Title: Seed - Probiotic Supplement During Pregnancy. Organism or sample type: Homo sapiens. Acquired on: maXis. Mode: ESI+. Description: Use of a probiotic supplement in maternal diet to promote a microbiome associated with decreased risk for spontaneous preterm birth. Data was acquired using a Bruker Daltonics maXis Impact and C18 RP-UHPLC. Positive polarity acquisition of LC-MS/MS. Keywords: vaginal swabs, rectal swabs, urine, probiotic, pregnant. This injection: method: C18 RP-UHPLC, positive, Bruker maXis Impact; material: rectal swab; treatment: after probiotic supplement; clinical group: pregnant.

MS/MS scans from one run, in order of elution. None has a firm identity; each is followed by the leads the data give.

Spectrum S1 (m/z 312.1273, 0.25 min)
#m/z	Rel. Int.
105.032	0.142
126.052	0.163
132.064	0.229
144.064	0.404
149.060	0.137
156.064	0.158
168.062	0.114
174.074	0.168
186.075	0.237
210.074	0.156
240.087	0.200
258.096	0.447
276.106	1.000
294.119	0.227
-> Ion C11H22NO9+, likely [M+H]+ of C11H21NO9; structure open. This scan alone may not settle the call.
Peaks: m/z 294.119 C11H20NO8+ loss of H2O; m/z 276.106 C11H18NO7+ loss of 2 H2O; m/z 258.096 C11H16NO6+ loss of 3 H2O; m/z 240.087 C11H14NO5+ loss of H8O4; m/z 186.075 C8H12NO4+; m/z 174.074 C7H12NO4+; m/z 156.064 C7H10NO3+; m/z 149.060 C9H9O2+; m/z 105.032 C7H5O+

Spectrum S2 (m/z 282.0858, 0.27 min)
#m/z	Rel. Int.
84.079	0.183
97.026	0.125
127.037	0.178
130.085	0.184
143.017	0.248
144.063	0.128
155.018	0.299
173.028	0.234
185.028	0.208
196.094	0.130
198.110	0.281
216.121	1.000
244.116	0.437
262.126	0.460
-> Low-mass fragments fit 84.079 C5H10N+. Possible markers: 84.079 (lysine or pipecolate immonium). No formula scored well. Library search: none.

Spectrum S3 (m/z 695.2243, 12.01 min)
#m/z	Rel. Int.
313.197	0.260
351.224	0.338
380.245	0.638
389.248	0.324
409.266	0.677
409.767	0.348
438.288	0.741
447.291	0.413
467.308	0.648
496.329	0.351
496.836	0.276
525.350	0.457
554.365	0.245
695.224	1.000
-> No formula scored well. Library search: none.

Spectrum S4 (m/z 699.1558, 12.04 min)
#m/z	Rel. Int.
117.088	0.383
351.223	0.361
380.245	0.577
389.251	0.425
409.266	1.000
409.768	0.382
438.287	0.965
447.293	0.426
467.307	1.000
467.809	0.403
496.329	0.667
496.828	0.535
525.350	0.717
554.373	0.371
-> No formula scored well. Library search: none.
